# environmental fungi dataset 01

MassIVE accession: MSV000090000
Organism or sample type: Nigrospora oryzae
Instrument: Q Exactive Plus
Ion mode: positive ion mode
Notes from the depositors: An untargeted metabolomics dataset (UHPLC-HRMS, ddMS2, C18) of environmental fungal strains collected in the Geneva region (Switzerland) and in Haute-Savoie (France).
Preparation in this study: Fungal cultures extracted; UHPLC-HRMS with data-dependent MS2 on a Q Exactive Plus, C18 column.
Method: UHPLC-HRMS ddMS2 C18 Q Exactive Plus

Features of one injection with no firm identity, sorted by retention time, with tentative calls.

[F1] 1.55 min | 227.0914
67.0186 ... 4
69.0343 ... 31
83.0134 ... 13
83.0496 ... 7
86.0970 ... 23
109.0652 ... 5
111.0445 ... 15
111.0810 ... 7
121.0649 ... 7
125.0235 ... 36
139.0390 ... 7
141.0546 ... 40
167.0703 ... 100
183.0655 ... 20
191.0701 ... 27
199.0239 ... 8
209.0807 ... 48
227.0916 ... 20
Low-mass fragments fit 141.0546 C7H9O3+, 139.0390 C7H7O3+, 125.0235 C6H5O3+, 121.0649 C8H9O+, 111.0810 C7H11O+, 111.0445 C6H7O2+, 83.0496 C5H7O+, 83.0134 C4H3O2+.

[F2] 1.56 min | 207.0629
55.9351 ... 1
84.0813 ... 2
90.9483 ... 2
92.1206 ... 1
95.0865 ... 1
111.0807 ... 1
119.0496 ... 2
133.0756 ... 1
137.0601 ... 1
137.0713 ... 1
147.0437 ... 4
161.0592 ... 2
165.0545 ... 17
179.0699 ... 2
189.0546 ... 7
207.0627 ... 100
Low-mass fragments fit 137.0713 C7H9N2O+, 137.0601 C8H9O2+, 111.0807 C7H11O+.

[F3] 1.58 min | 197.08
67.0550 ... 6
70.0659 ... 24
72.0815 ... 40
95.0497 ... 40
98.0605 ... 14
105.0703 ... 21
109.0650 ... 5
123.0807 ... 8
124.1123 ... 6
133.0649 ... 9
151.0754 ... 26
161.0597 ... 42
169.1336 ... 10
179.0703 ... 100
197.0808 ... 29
Low-mass fragments fit 123.0807 C8H11O+, 105.0703 C8H9+, 95.0497 C6H7O+.

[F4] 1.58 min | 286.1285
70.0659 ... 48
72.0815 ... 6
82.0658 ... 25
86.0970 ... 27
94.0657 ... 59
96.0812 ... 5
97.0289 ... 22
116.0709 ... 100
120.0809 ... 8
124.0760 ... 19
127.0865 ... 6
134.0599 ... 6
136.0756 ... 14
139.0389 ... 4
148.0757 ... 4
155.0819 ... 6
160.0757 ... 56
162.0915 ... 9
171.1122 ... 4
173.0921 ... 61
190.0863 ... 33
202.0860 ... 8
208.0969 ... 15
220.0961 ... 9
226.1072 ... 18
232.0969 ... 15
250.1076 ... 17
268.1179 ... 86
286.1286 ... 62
Low-mass fragments fit 162.0915 C10H12NO+, 155.0819 C7H11N2O2+, 136.0756 C8H10NO+, 127.0865 C6H11N2O+, 124.0760 C7H10NO+, 120.0809 C8H10N+, 116.0709 C5H10NO2+, 97.0289 C5H5O2+, 94.0657 C6H8N+, 86.0970 C5H12N+, 82.0658 C5H8N+.

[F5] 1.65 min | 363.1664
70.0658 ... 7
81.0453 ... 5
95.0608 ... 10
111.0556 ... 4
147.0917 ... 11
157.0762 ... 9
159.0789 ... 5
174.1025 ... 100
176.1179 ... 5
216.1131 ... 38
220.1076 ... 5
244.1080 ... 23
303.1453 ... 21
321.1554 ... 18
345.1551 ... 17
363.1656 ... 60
Low-mass fragments fit 174.1025 C10H12N3+, 157.0762 C10H9N2+, 147.0917 C9H11N2+, 95.0608 C5H7N2+.

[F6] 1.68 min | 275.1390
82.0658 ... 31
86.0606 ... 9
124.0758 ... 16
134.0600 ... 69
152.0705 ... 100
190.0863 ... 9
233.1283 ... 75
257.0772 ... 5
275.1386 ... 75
Low-mass fragments fit 152.0705 C8H10NO2+, 134.0600 C8H8NO+, 124.0758 C7H10NO+, 86.0606 C4H8NO+, 82.0658 C5H8N+.

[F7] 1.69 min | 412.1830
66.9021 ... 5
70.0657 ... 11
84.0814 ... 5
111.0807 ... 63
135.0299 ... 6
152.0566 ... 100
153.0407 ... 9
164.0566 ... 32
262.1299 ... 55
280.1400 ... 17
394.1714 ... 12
Low-mass fragments fit 164.0566 C6H6N5O+, 111.0807 C7H11O+, 84.0814 C5H10N+, 70.0657 C4H8N+.

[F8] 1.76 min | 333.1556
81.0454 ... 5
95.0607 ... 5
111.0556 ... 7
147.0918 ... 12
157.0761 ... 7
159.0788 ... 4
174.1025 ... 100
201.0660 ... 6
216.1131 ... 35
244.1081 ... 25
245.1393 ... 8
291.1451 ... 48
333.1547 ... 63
Low-mass fragments fit 174.1025 C10H12N3+, 157.0761 C10H9N2+, 147.0918 C9H11N2+, 111.0556 C5H7N2O+, 81.0454 C4H5N2+.
